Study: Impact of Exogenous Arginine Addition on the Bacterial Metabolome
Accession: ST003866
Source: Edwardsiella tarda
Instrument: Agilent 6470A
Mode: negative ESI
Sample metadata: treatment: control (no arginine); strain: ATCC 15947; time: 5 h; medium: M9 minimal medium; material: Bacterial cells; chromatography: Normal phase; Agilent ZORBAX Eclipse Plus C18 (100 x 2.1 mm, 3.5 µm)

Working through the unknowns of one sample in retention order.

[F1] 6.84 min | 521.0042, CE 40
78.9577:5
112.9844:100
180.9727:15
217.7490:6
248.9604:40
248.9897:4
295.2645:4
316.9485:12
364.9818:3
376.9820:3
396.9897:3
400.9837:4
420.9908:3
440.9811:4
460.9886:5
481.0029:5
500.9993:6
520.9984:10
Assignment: Likely inorganic or metal-containing ion. The spectrum may be mixed.

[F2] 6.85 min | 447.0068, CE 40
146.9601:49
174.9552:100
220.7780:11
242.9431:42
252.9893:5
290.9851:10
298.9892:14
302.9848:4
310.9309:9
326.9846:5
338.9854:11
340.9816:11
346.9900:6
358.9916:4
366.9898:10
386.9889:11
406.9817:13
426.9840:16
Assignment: Likely inorganic or metal-containing ion. A better scan would help confirm this. The spectrum may be mixed.

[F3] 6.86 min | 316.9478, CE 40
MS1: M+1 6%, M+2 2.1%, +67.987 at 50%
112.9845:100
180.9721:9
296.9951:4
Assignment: Likely inorganic or metal-containing ion.

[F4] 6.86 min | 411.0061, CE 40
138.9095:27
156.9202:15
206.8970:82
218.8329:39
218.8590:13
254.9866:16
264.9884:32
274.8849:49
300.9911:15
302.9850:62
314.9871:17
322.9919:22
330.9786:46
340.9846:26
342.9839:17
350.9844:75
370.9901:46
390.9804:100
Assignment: Likely inorganic or metal-containing ion. A better scan would help confirm this. The spectrum may be mixed.

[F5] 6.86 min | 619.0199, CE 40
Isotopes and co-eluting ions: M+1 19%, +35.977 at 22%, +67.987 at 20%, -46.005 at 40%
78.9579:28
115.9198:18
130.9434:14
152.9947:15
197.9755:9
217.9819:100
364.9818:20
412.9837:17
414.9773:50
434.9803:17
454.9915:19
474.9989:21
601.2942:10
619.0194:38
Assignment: Likely inorganic or metal-containing ion.

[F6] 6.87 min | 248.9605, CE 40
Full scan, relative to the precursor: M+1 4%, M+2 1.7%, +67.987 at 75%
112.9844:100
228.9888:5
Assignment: Probably not a sample metabolite as such: salt cluster ion, C4O4F6Na-.

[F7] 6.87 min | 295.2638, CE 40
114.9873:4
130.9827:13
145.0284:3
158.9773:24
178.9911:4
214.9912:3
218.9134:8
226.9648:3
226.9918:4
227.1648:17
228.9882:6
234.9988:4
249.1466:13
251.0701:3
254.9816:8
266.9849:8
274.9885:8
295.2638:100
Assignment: Likely formula C19H36O2 ([M-H]-, ion C19H35O2-). The spectrum may be mixed.

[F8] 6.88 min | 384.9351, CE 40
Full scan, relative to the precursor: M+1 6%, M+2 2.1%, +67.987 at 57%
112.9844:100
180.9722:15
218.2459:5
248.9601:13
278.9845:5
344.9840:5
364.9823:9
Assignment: Probably not a sample metabolite as such: salt cluster ion, C6O6F9Na2-.

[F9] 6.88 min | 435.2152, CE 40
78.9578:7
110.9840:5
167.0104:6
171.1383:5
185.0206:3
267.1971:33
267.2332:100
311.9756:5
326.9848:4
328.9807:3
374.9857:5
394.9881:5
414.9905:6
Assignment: Formula candidates: C20H36O8P- 0.81. If right, neutral C20H37O8P, [M-H]-. If C20H36O8P-: fragment formulas: 267.2332 C17H31O2-, 267.1971 C16H27O3-, 171.1383 C10H19O2-, 167.0104 C4H8O5P-, 110.9840 CH4O4P-, 78.9578 O3P-. The spectrum may be mixed.

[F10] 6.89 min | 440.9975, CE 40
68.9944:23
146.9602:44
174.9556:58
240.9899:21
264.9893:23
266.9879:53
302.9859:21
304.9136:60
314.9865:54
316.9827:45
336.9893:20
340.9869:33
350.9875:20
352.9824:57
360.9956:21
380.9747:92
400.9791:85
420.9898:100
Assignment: Precursor loses HF to 420.9898, C2H4O2 to 380.9747. The spectrum may be mixed.

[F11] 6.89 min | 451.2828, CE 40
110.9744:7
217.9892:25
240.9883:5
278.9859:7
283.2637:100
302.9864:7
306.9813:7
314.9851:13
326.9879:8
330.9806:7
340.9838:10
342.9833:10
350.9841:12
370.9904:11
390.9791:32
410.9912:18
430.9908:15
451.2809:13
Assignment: Likely formula C22H45O7P ([M-H]-, ion C22H44O7P-). The spectrum may be mixed.

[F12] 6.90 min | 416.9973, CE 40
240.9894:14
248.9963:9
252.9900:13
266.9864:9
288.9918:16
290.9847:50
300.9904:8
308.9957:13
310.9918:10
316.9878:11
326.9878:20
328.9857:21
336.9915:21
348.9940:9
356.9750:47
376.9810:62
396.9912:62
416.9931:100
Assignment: Precursor loses HF to 396.9912, C2H4O2 to 356.9750. The spectrum may be mixed.

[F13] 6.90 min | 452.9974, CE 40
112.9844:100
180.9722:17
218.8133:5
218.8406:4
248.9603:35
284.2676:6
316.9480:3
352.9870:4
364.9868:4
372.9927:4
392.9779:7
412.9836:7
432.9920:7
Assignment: Likely inorganic or metal-containing ion. A better scan would help confirm this. The spectrum may be mixed.

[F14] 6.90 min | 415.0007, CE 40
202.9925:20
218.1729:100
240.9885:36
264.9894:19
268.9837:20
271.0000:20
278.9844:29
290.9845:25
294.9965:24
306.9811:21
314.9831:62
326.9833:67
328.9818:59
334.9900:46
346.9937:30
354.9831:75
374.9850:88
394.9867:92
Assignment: Likely inorganic or metal-containing ion. A better scan would help confirm this. The spectrum may be mixed.

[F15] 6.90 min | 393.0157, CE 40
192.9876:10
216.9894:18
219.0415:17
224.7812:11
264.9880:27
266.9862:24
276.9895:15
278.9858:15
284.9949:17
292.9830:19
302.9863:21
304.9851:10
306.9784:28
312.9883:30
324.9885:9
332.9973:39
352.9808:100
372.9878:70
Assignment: Formula candidates: C16H11Cl2N4O4- 0.18. The spectrum may be mixed.

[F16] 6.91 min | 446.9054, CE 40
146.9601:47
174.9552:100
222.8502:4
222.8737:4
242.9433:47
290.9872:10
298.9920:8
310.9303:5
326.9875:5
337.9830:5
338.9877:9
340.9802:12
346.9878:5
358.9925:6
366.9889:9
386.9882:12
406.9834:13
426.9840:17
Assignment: Likely inorganic or metal-containing ion. The spectrum may be mixed.

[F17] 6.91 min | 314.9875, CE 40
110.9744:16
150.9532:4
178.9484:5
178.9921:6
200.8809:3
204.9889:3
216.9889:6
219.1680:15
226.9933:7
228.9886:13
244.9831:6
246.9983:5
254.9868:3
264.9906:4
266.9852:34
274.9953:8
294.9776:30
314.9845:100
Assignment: Best ion formula, uncertain: C14H7ClF3OS-. The spectrum may be mixed.

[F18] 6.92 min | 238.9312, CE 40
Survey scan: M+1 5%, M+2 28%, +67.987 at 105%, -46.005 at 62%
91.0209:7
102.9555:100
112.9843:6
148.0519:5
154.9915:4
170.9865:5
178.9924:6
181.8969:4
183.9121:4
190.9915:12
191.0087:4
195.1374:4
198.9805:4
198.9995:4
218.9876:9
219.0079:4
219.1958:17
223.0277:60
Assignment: Probably not a sample metabolite as such: salt cluster ion, C3H3O6ClNa3-.

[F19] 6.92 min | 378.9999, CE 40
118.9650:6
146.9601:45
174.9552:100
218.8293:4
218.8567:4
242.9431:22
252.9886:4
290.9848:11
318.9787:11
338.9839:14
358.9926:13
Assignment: Likely inorganic or metal-containing ion. The spectrum may be mixed.

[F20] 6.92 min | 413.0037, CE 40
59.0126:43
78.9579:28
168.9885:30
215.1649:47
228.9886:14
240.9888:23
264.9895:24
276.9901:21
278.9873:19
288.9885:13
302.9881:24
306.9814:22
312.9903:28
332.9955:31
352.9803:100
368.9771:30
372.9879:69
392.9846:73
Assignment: Precursor loses C2H4O2 to 352.9803. The spectrum may be mixed.

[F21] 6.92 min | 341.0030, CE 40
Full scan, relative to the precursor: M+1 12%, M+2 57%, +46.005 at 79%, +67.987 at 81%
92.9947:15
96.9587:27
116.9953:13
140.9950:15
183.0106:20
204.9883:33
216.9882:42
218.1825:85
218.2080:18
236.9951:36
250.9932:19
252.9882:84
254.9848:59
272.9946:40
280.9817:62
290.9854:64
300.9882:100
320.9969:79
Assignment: Precursor loses HF to 320.9969, C2H4O2 to 280.9817.

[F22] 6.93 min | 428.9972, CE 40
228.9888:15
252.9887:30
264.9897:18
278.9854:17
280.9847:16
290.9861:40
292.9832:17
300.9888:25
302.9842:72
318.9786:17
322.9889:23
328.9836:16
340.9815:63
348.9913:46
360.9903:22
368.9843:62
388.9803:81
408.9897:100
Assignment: Likely inorganic or metal-containing ion. A better scan would help confirm this. The spectrum may be mixed.

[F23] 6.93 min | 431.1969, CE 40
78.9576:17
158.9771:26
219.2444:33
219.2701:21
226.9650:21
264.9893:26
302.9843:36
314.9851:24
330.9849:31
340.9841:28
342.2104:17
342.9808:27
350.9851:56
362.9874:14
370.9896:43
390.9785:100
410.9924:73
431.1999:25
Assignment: Composition C18H37ClO7P-; not identified further. This ion alone may not settle the call. Much of the strong signal is not assigned to this ion. The spectrum may be mixed.

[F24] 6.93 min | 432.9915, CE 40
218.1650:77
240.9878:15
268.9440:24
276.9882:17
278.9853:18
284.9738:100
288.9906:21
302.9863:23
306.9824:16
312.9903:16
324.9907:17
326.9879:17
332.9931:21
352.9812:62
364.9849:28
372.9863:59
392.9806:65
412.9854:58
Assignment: Likely metal adduct ion. The spectrum may be mixed.

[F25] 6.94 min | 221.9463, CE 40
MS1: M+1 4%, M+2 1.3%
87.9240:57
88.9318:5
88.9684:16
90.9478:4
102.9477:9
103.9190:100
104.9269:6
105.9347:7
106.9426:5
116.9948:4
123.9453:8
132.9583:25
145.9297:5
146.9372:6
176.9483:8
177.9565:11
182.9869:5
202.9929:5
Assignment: Likely inorganic or metal-containing ion.
